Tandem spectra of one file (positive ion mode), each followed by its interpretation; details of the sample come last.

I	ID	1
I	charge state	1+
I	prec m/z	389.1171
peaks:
[81.0701] 0.04 [C6H9+]
[86.0966] 0.05 [C5H12N+]
[95.0857] 0.03
[107.0493] 0.07 [C7H7O+]
[107.0857] 0.03
[109.1014] 0.03
[119.0857] 0.03
[121.1014] 0.04
[144.0811] 1.00 [C10H10N+]
[145.0843] 0.10
[149.0237] 0.04
[161.1076] 0.10 [C10H13N2+]
[180.1021] 0.20 [C10H14NO2+]
[181.1055] 0.15 [C11H17S+]
[212.1074] 0.04 [C14H14NO+]
[309.1602] 0.21 [C19H21N2O2+ (SO3 lost)]
[310.1637] 0.04
Interpretation: Ion C19H21N2O5S+, likely [M+H]+ of C19H20N2O5S; structure open. Estimated probability 0.89. tR 2.9 min.
Chance of each structure for C19H20N2O5S [M+H]+: O=C(CCc1ccc(OS(=O)(=O)O)cc1)NCCc1c[nH]c2ccccc12 (in silico), p=0.22; other, p=0.78

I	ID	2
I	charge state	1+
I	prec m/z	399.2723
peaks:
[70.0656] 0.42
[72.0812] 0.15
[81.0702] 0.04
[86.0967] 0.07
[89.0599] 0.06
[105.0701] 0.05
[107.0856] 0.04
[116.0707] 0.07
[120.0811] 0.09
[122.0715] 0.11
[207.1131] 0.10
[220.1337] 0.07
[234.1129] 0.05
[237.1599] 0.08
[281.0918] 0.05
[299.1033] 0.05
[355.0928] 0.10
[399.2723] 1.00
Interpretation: Small ions: 122.0715 C6H8N3+, 120.0811 C8H10N+, 116.0707 C5H10NO2+, 107.0856 C8H11+, 105.0701 C8H9+, 89.0599 C4H9O2+, 86.0967 C5H12N+, 81.0702 C6H9+, 72.0812 C4H10N+, 70.0656 C4H8N+. Possible markers: 120.0811 (phenylalanine immonium), 86.0967 (leucine or isoleucine immonium), 70.0656 (proline immonium). Formula candidates: C18H35N6O4+ (82% of fragment height). tR 2.8 min.

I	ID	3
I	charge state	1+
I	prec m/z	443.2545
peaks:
[72.0811] 0.60 [C4H10N+]
[107.0493] 0.16 [C7H7O+]
[116.1072] 0.05 [C6H14NO+]
[130.1229] 0.43 [C7H16NO+]
[131.1262] 0.03
[137.0599] 0.54 [C8H9O2+]
[149.0600] 0.04
[179.0705] 0.17 [C10H11O3+]
[206.1178] 0.69 [C12H16NO2+]
[207.1213] 0.09
[249.1601] 0.05 [C14H21N2O2+]
[250.1441] 1.00 [C14H20NO3+]
[267.1707] 0.60 [C14H23N2O3+]
[277.1914] 0.15 [C16H25N2O2+]
[278.1756] 0.11 [C16H24NO3+]
[295.2020] 0.19 [C16H27N2O3+]
[443.2545] 0.06 [precursor]
Interpretation: Ion C25H35N2O5+, likely [M+H]+ of C25H34N2O5; structure open. Estimated probability 0.82. tR 2.9 min.

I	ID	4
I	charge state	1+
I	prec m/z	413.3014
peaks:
[70.0656] 0.44 [C4H8N+]
[72.0812] 0.67 [C4H10N+]
[86.0966] 0.80 [C5H12N+]
[107.0493] 0.58 [C7H7O+]
[116.0708] 0.32 [C5H10NO2+]
[136.0759] 0.32 [C8H10NO+]
[149.0746] 0.48
[164.0709] 0.19 [C9H10NO2+]
[206.0815] 1.00 [C11H12NO3+]
[220.1336] 0.28 [C13H18NO2+]
[237.1600] 0.21 [C13H21N2O2+]
[250.1442] 0.28
[251.1756] 0.25 [C14H23N2O2+]
[267.1707] 0.35 [C14H23N2O3+]
[283.1115] 0.91
[395.1648] 0.20
[395.2914] 0.34 [C22H39N2O4+ (H2O lost)]
[413.3003] 0.27 [precursor]
Interpretation: Ion C22H41N2O5+, likely [M+H]+ of C22H40N2O5; structure open. Estimated probability 0.75. tR 2.9 min.

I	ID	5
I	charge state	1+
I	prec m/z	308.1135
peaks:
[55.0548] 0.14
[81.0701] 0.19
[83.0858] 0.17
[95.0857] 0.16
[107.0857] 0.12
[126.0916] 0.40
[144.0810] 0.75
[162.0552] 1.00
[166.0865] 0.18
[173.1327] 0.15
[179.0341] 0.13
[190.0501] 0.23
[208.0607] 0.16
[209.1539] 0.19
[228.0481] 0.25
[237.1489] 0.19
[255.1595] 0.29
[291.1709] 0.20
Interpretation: Mass differences fit C6H10O4 to 162.0552. Small ions: 166.0865 C9H12NO2+, 144.0810 C10H10N+, 126.0916 C7H12NO+, 107.0857 C8H11+, 95.0857 C7H11+, 83.0858 C6H11+, 81.0701 C6H9+, 55.0548 C4H7+. Formula candidates: C15H18NO6+ (72% of fragment height). tR 2.9 min.

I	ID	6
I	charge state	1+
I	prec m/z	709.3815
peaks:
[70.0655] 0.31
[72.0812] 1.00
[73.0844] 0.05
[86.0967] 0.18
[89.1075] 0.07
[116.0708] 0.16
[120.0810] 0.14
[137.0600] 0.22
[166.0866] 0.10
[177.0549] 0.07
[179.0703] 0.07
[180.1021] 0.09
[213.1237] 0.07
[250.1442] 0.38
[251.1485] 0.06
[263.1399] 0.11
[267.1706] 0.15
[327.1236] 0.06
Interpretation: Small ions: 166.0866 C9H12NO2+, 137.0600 C8H9O2+, 120.0810 C8H10N+, 116.0708 C5H10NO2+, 89.1075 C4H13N2+, 86.0967 C5H12N+, 72.0812 C4H10N+, 70.0655 C4H8N+. Possible markers: 86.0967 (leucine or isoleucine immonium), 70.0655 (proline immonium). tR 2.9 min.

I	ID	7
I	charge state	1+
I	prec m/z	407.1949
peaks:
[81.0701] 0.15 [C6H9+]
[86.0965] 0.11 [C5H12N+]
[93.0701] 0.11 [C7H9+]
[95.0493] 0.13 [C6H7O+]
[95.0857] 0.14 [C7H11+]
[107.0857] 0.15 [C8H11+]
[109.0651] 0.10 [C7H9O+]
[109.1013] 0.15 [C8H13+]
[121.1014] 0.12
[123.0806] 0.09 [C8H11O+]
[123.1170] 0.22 [C9H15+]
[133.1014] 0.10 [C10H13+]
[137.0237] 0.12 [C7H5O3+]
[179.0704] 0.31 [C10H11O3+]
[202.0840] 0.16 [C10H13NNaO2+]
[214.1076] 0.20 [C10H16NO4+]
[225.0761] 1.00 [C12H12NNaO2+•]
[407.1951] 0.19 [precursor]
Interpretation: Ion C22H28N2NaO4+, likely [M+Na]+ of C22H28N2O4; structure open. This ion alone may not settle the call. Estimated probability 0.86. tR 2.9 min.

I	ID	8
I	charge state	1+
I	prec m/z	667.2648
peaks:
[70.0655] 0.27 [C4H8N+]
[86.0966] 0.53 [C5H12N+]
[116.0708] 1.00 [C5H10NO2+]
[120.0810] 0.57 [C8H10N+]
[160.0760] 0.11 [C10H10NO+]
[164.0707] 0.09 [C9H10NO2+]
[166.0863] 0.09 [C9H12NO2+]
[182.0815] 0.11 [C9H12NO3+]
[209.0924] 0.20 [C10H13N2O3+]
[246.0435] 0.12 [C9H12NO5S+]
[263.1394] 0.82 [C14H19N2O3+]
[264.0539] 0.16 [C9H14NO6S+]
[264.1427] 0.11
[291.0648] 0.27
[359.1273] 0.08
[377.1383] 0.29
[378.1419] 0.07
[405.1327] 0.18 [C16H25N2O8S+]
Interpretation: Tentative composition C30H43N4O11S+. Estimated probability 0.74. tR 2.9 min.

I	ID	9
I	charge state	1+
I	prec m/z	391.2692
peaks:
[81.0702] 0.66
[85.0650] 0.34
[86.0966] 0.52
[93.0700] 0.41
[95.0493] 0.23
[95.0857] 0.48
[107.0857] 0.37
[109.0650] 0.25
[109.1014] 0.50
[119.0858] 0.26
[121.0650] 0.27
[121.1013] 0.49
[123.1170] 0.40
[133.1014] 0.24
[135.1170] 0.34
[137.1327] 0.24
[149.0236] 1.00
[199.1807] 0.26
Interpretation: Small ions: 137.1327 C10H17+, 135.1170 C10H15+, 133.1014 C10H13+, 123.1170 C9H15+, 121.0650 C8H9O+, 119.0858 C9H11+, 109.1014 C8H13+, 109.0650 C7H9O+, 107.0857 C8H11+, 95.0857 C7H11+, 95.0493 C6H7O+, 93.0700 C7H9+, 86.0966 C5H12N+, 85.0650 C5H9O+, 81.0702 C6H9+. Possible markers: 86.0966 (leucine or isoleucine immonium). tR 2.8 min.

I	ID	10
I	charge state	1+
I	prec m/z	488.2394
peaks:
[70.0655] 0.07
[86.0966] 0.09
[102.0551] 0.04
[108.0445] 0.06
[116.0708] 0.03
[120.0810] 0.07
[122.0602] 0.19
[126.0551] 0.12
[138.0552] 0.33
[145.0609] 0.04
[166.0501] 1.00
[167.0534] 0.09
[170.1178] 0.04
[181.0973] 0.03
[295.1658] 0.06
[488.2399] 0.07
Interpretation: Small ions: 138.0552 C7H8NO2+, 126.0551 C6H8NO2+, 122.0602 C7H8NO+, 120.0810 C8H10N+, 108.0445 C6H6NO+, 86.0966 C5H12N+, 70.0655 C4H8N+. Formula candidates: C25H34N3O7+ (97% of fragment height). tR 2.8 min.

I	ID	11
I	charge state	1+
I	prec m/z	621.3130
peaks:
[70.0655] 0.31 [C4H8N+]
[86.0966] 0.41 [C5H12N+]
[116.0708] 1.00 [C5H10NO2+]
[120.0810] 0.83 [C8H10N+]
[169.1338] 0.07 [C9H17N2O+]
[200.0923] 0.10 [C9H14NO4+]
[218.1027] 0.34 [C9H16NO5+]
[220.1183] 0.18 [C9H18NO5+]
[263.1394] 0.67 [C14H19N2O3+]
[264.1429] 0.09
[265.1554] 0.11 [C14H21N2O3+]
[279.1352] 0.08 [C14H19N2O4+]
[293.1497] 0.07 [C15H21N2O4+]
[295.1656] 0.12 [C15H23N2O4+]
[313.1762] 0.30 [C15H25N2O5+]
[331.1868] 0.18 [C15H27N2O6+]
[341.1708] 0.15 [C16H25N2O6+]
[359.1825] 0.10 [C16H27N2O7+]
Interpretation: Ion C30H45N4O10+, likely [M+H]+ of C30H44N4O10; structure open. Class: Carboxylic acids and derivatives. Estimated probability 0.86. tR 2.9 min.
Chance of each structure for C30H44N4O10 [M+H]+: CC=C(NCC(=O)C(O)C(O)C(O)CO)C(=O)NC(CC(C)C)C(=O)NC(Cc1ccccc1)C(=O)N1CCCC1C(=O)O (in silico), p=0.08; CC=C(NCC(=O)C(O)C(O)C(O)CO)C(=O)NC(C(=O)NC(Cc1ccccc1)C(=O)N1CCCC1C(=O)O)C(C)CC (in silico), p=0.06; other, p=0.86

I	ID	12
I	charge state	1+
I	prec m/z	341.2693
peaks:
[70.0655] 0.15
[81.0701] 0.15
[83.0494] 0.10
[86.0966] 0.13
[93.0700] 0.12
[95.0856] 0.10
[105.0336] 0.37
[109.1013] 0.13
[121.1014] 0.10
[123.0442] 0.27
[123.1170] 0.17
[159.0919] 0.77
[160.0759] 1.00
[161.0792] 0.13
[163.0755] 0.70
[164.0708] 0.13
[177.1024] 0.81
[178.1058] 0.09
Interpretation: Small ions: 159.0919 C10H11N2+, 123.1170 C9H15+, 123.0442 C7H7O2+, 109.1013 C8H13+, 95.0856 C7H11+, 93.0700 C7H9+, 86.0966 C5H12N+, 83.0494 C5H7O+, 81.0701 C6H9+, 70.0655 C4H8N+. Possible markers: 159.0919 (tryptophan immonium). tR 2.8 min.

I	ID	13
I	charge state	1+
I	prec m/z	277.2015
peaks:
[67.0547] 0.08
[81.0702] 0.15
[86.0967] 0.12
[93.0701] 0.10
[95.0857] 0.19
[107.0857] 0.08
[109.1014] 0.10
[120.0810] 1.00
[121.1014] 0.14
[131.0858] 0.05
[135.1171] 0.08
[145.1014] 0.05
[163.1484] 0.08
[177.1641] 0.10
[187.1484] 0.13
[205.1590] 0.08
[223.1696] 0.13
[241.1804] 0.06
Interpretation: Mass differences fit 3 H2O to 223.1696. Small ions: 120.0810 C8H10N+, 86.0967 C5H12N+, 67.0547 C5H7+. Possible markers: 120.0810 (phenylalanine immonium). tR 2.9 min.

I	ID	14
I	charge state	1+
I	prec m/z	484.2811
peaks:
[86.0966] 0.03
[100.0758] 0.06 [C5H10NO+]
[107.0493] 0.12 [C7H7O+]
[113.1074] 0.04 [C6H13N2+]
[114.0915] 0.10 [C6H12NO+]
[149.0600] 0.04 [C9H9O2+]
[171.1494] 0.08 [C9H19N2O+]
[205.1338] 0.07 [C12H17N2O+]
[206.1178] 1.00 [C12H16NO2+]
[207.1212] 0.13
[277.1914] 0.20 [C16H25N2O2+]
[278.1948] 0.04
[318.2180] 0.70 [C18H28N3O2+]
[319.2020] 0.08 [C18H27N2O3+]
[319.2213] 0.13
[336.2285] 0.23 [C18H30N3O3+]
[337.2319] 0.05
[484.2798] 0.04 [precursor]
Interpretation: [M+H]+ of C27H37N3O5; best candidate, uncertain: CC(=O)NCCCCN(CCCNC(=O)CCc1ccc(O)cc1)C(=O)CCc1ccc(O)cc1. Class: Phenols. Estimated probability 0.66. tR 2.9 min.
Chance of each structure for C27H37N3O5 [M+H]+: CC(=O)NCCCCN(CCCNC(=O)CCc1ccc(O)cc1)C(=O)CCc1ccc(O)cc1, p=0.66; other, p=0.34

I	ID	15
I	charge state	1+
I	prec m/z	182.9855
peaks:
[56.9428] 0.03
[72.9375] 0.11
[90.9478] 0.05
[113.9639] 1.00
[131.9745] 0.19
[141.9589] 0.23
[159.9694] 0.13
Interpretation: Likely inorganic or metal-containing ion. Estimated probability 0.80. tR 2.8 min.

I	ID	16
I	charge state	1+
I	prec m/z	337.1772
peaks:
[81.0701] 0.39 [C6H9+]
[85.0651] 0.18 [C5H9O+]
[93.0700] 0.31 [C7H9+]
[95.0856] 0.31 [C7H11+]
[107.0857] 0.26 [C8H11+]
[109.0650] 0.18 [C7H9O+]
[109.1014] 0.37 [C8H13+]
[111.0806] 0.20 [C7H11O+]
[119.0857] 0.24 [C9H11+]
[121.1013] 0.36
[123.1170] 0.31 [C9H15+]
[133.1015] 0.18 [C10H13+]
[136.0759] 0.26 [C8H10NO+]
[147.1171] 0.23 [C11H15+]
[161.0964] 0.20 [C11H13O+]
[164.0708] 0.97 [C9H10NO2+]
[182.0814] 1.00 [C9H12NO3+]
[319.2268] 0.17
Interpretation: Ion C17H25N2O5+, likely [M+H]+ of C17H24N2O5; structure open. This scan alone may not settle the call. Estimated probability 0.78. tR 2.8 min.

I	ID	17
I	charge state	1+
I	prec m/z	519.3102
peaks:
[70.0655] 0.11 [C4H8N+]
[72.0811] 0.10 [C4H10N+]
[74.0968] 0.33 [C4H12N+]
[86.0966] 0.18 [C5H12N+]
[116.0707] 0.23 [C5H10NO2+]
[120.0810] 0.11 [C8H10N+]
[121.1013] 0.08
[126.0221] 1.00 [C2H8NO3S+]
[137.0600] 0.08 [C8H9O2+]
[159.1170] 0.09 [C12H15+]
[229.1550] 0.13 [C11H21N2O3+]
[281.2265] 0.10 [C21H29+]
[305.2266] 0.08
[323.2375] 0.21
[341.2478] 0.08 [C23H33O2+]
[448.2501] 0.10
[466.2629] 0.24 [C25H40NO5S+ (2 H2O + NH3 lost)]
[467.2649] 0.09
Interpretation: Ion C25H47N2O7S+, likely [M+NH4]+ of C25H43NO7S; structure open. Estimated probability 0.79. tR 2.9 min.
Chance of each structure for C25H43NO7S [M+NH4]+: CC(CC(=O)NCCS(=O)(=O)O)C1CCC2C3C(O)C(O)C4CC(O)CCC4(C)C3CCC12C (in silico), p=0.12; CC(CC(=O)NCCS(=O)(=O)O)C1CCC2C3C(O)CC4CC(O)CCC4(C)C3CC(O)C12C, p=0.05; other, p=0.83

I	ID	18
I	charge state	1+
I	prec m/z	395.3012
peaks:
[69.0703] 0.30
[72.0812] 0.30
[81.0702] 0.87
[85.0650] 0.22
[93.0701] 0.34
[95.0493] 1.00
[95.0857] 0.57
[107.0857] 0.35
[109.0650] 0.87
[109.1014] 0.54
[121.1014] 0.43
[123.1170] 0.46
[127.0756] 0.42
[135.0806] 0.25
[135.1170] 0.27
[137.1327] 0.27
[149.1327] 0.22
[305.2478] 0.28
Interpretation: Small ions: 149.1327 C11H17+, 137.1327 C10H17+, 135.1170 C10H15+, 135.0806 C9H11O+, 127.0756 C7H11O2+, 123.1170 C9H15+, 109.1014 C8H13+, 109.0650 C7H9O+, 107.0857 C8H11+, 95.0857 C7H11+, 95.0493 C6H7O+, 93.0701 C7H9+, 85.0650 C5H9O+, 81.0702 C6H9+, 72.0812 C4H10N+, 69.0703 C5H9+. tR 2.8 min.

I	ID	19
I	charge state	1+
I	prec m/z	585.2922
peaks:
[70.0655] 0.05 [C4H8N+]
[86.0966] 0.06 [C5H12N+]
[108.0446] 0.04 [C6H6NO+]
[116.0708] 0.11 [C5H10NO2+]
[120.0810] 0.15 [C8H10N+]
[122.0602] 0.18 [C7H8NO+]
[126.0552] 0.10 [C6H8NO2+]
[138.0552] 0.31 [C7H8NO2+]
[166.0501] 1.00 [C8H8NO3+]
[167.0535] 0.08
[251.1393] 0.04
[295.1656] 0.09 [C15H23N2O4+]
Interpretation: Tentative composition C30H41N4O8+. This ion alone may not settle the call. Estimated probability 0.64. tR 2.9 min.

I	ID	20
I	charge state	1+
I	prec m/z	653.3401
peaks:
[70.0656] 0.33 [C4H8N+]
[72.0812] 0.16 [C4H10N+]
[74.0604] 0.28 [C3H8NO+]
[86.0966] 0.42 [C5H12N+]
[116.0708] 0.52 [C5H10NO2+]
[120.0810] 0.54 [C8H10N+]
[126.0915] 0.08 [C7H12NO+]
[146.0815] 0.18 [C6H12NO3+]
[177.0548] 0.19 [C10H9O3+]
[187.1441] 0.07 [C9H19N2O2+]
[206.1181] 0.15 [C12H16NO2+]
[232.1181] 0.08 [C10H18NO5+]
[250.1288] 1.00 [C10H20NO6+]
[251.1321] 0.11
[262.0924] 0.09 [C10H16NO7+]
[263.1393] 0.30 [C14H19N2O3+]
[363.2132] 0.25 [C16H31N2O7+]
[391.2079] 0.12 [C17H31N2O8+]
Interpretation: Tentative composition C31H49N4O11+. This spectrum alone may not be enough to confirm it. Estimated probability 0.72. tR 2.9 min.

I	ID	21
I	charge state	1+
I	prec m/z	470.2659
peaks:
[72.0812] 0.09 [C4H10N+]
[86.0966] 0.03
[99.0918] 0.04
[100.0758] 0.08 [C5H10NO+]
[107.0493] 0.22 [C7H7O+]
[112.1122] 0.06 [C7H14N+]
[143.1181] 0.05 [C7H15N2O+]
[149.0600] 0.05 [C9H9O2+]
[157.1338] 0.29 [C8H17N2O+]
[205.1336] 0.04 [C12H17N2O+]
[206.1179] 1.00 [C12H16NO2+]
[207.1213] 0.13
[304.2024] 0.73 [C17H26N3O2+]
[305.1864] 0.12 [C17H25N2O3+]
[305.2056] 0.13
[322.2130] 0.38 [C17H28N3O3+]
[323.2165] 0.08
[470.2662] 0.05 [precursor]
Interpretation: Tentative composition C26H36N3O5+. Estimated probability 0.57. tR 2.9 min.
Chance of each structure for C26H35N3O5 [M+H]+: O=CNCCCCN(CCCNC(=O)CCc1ccc(O)cc1)C(=O)CCc1ccc(O)cc1 (in silico), p=0.13; other, p=0.87

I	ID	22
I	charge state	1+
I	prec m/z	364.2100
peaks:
[69.0703] 0.31 [C5H9+]
[81.0702] 0.55 [C6H9+]
[93.0700] 0.31 [C7H9+]
[95.0857] 0.34 [C7H11+]
[99.0806] 0.33 [C6H11O+]
[107.0857] 0.28 [C8H11+]
[109.1014] 0.22 [C8H13+]
[111.0806] 0.20 [C7H11O+]
[121.0649] 0.28 [C8H9O+]
[121.1013] 0.24
[123.0806] 0.27 [C8H11O+]
[125.0963] 0.23 [C8H13O+]
[133.1014] 0.21 [C10H13+]
[137.0964] 0.23 [C9H13O+]
[275.2012] 0.23 [C18H27O2+ (H4NNaO3 lost)]
[293.2119] 0.51 [C18H29O3+ (H2NNaO2 lost)]
[346.1999] 0.29 [C18H29NNaO4+ (H2O lost)]
[364.2104] 1.00 [precursor]
Interpretation: Tentative composition C18H31NNaO5+. This scan alone may not settle the call. Estimated probability 0.77. tR 2.9 min.

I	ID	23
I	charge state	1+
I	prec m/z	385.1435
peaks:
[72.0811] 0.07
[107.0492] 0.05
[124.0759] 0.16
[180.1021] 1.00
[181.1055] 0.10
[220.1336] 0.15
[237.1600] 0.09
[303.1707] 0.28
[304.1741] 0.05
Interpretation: Small ions: 124.0759 C7H10NO+, 107.0492 C7H7O+, 72.0811 C4H10N+. Formula candidates: C17H25N2O6S+ (74% of fragment height). tR 2.8 min.

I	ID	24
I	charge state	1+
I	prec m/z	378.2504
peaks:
[81.0701] 0.77 [C6H9+]
[93.0700] 0.44 [C7H9+]
[95.0493] 0.46 [C6H7O+]
[95.0857] 0.68 [C7H11+]
[107.0857] 0.49 [C8H11+]
[109.0650] 0.43 [C7H9O+]
[109.1014] 0.49 [C8H13+]
[111.0806] 0.40 [C7H11O+]
[121.0650] 0.33 [C8H9O+]
[121.1013] 0.42
[123.1170] 0.43 [C9H15+]
[125.0963] 0.34 [C8H13O+]
[135.0806] 0.31 [C9H11O+]
[135.1170] 0.31 [C10H15+]
[149.0599] 1.00 [C9H9O2+]
[153.0548] 0.30 [C8H9O3+]
[289.1803] 0.42 [C18H25O3+ (H11NO4 lost)]
[307.1907] 0.29 [C18H27O4+ (H9NO3 lost)]
Interpretation: Ion C18H36NO7+, likely [M+NH4]+ of C18H32O7; structure open. Estimated probability 0.81. tR 2.9 min.

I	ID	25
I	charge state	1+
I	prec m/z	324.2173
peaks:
[86.0966] 0.63 [C5H12N+]
[91.0544] 0.15 [C7H7+]
[105.0700] 0.18 [C8H9+]
[107.0493] 0.08 [C7H7O+]
[119.0857] 0.07 [C9H11+]
[131.0857] 0.16 [C10H11+]
[132.1021] 0.44 [C6H14NO2+]
[133.1013] 0.51 [C10H13+]
[147.1170] 0.24 [C11H15+]
[149.0963] 0.10 [C10H13O+]
[151.0756] 0.07 [C9H11O2+]
[151.1120] 0.18 [C10H15O+]
[160.0759] 1.00 [C10H10NO+]
[161.0793] 0.07
[175.1120] 0.20 [C12H15O+]
[193.1225] 0.14 [C12H17O2+]
[260.2013] 0.08 [C17H26NO+ (CH2O2 + H2O lost)]
[278.2117] 0.08 [C17H28NO2+ (CH2O2 lost)]
Interpretation: [M+H]+ of C18H29NO4; probably JA-L-Ile, CCC=CCC1C(=O)CCC1CC(=O)NC(C(=O)O)C(C)CC or a near isomer. Class: Carboxylic acids and derivatives. Estimated probability 0.86. tR 2.9 min.
Chance of each structure for C18H29NO4 [M+H]+: JA-L-Ile, CCC=CCC1C(=O)CCC1CC(=O)NC(C(=O)O)C(C)CC, p=0.44; CCC=CCC1C(=O)CCC1CC(=O)NC(CC(C)C)C(=O)O, p=0.19; other, p=0.37

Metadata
Sample origin: Mus musculus
Acquired on: Q Exactive
Preparation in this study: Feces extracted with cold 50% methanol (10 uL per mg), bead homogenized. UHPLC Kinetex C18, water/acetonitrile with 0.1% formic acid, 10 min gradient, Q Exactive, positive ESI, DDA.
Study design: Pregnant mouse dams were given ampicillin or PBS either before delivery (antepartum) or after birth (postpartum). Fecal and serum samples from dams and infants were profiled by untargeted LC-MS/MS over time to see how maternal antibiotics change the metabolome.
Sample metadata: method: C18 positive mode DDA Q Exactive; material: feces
Title: Maternal Infant Mouse Antibiotics
